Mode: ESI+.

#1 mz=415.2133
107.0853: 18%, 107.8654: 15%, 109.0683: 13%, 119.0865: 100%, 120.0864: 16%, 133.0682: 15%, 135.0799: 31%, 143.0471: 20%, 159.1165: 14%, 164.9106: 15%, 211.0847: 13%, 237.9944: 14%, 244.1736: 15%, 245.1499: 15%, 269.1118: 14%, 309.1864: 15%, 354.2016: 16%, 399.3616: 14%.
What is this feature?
Tentative composition C24H31O6+. A better scan would help confirm this. Much of the strong signal is not assigned to this ion. Retention time: 6.0 min.

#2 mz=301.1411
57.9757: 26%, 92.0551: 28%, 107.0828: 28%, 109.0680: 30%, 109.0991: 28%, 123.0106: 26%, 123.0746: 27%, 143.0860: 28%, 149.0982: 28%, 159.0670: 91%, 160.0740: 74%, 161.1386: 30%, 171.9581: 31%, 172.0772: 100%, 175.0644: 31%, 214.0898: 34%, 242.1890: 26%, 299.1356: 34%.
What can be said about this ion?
Low-mass fragments fit 161.1386 C6H17N4O+, 143.0860 C11H11+. No confident formula. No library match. Retention time: 7.1 min.

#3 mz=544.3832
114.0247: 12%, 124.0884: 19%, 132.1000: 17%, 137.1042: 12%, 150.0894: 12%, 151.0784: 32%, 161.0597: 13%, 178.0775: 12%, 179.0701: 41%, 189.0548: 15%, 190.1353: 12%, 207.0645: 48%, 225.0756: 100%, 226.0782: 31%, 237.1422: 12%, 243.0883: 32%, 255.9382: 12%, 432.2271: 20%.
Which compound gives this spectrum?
Tentative composition C29H54NO8+. This ion alone may not settle the call. Estimated probability 0.53. Retention time: 9.1 min.
Annotated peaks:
  m/z 243.0883 C14H13NO3+•
  m/z 225.0756 C11H13O5+
  m/z 207.0645 C11H11O4+
  m/z 190.1353 C13H18O+•
  m/z 189.0548 C11H9O3+
  m/z 179.0701 C10H11O3+
  m/z 178.0775 C14H10+•
  m/z 161.0597 C10H9O2+

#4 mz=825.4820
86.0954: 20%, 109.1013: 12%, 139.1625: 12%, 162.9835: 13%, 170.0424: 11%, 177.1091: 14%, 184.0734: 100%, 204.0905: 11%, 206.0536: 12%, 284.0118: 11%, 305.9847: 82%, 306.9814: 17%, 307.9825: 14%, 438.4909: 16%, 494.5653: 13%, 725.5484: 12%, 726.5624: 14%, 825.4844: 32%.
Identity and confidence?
Low-mass fragments fit 109.1013 C8H13+, 86.0954 C5H12N+. No confident formula. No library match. Retention time: 9.4 min.

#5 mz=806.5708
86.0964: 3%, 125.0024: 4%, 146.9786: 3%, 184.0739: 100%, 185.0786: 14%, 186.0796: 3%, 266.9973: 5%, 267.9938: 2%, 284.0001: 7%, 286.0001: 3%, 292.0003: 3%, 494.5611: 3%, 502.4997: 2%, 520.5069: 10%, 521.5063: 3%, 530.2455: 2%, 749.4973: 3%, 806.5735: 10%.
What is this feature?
C46H81NO8P+; most likely C46H80NO8P as [M+H]+. No structure assigned. Class: Glycerophospholipids. Estimated probability 0.92. Retention time: 9.5 min.
Annotated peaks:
  m/z 806.5735 C46H81NO8P+ (precursor)
  m/z 520.5069 C34H66NO2+

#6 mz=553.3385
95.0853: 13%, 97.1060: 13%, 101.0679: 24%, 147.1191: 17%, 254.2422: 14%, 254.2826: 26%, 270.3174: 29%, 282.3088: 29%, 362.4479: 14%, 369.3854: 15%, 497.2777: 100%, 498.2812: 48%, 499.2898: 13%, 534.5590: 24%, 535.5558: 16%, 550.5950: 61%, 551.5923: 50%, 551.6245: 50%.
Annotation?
Losses from the precursor: C4H8 to 497.2777. Low-mass fragments fit 95.0853 C7H11+. No confident formula. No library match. Retention time: 10.8 min.

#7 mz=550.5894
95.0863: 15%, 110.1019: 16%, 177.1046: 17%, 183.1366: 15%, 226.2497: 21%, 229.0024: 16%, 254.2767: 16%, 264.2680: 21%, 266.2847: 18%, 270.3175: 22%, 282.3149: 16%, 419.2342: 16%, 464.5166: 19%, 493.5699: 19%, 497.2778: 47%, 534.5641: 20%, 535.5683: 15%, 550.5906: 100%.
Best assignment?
Low-mass fragments fit 95.0863 C7H11+. No confident formula. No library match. Retention time: 10.8 min.

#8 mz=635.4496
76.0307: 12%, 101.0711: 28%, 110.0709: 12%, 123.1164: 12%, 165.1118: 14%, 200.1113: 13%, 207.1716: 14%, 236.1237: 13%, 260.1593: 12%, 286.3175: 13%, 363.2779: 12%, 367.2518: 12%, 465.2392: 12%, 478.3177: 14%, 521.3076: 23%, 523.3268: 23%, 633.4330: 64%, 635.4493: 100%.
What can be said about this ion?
Low-mass fragments fit 123.1164 C9H15+, 101.0711 C4H9N2O+. No confident formula. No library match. Retention time: 11.1 min.

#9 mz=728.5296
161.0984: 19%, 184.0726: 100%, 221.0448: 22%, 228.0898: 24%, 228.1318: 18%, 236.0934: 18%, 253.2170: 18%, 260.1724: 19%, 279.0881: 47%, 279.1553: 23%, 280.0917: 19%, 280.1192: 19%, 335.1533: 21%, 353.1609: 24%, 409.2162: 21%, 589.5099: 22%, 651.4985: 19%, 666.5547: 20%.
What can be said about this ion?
No confident formula. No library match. Retention time: 11.2 min.

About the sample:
Organism: Pseudomonas aeruginosa
Instrument: maXis
Strain: PACF09
Treatment: no bicarbonate (control)
Project: Bicarbonate and Pseudomonas 3D
Tags: 3D Microbial culture
Repository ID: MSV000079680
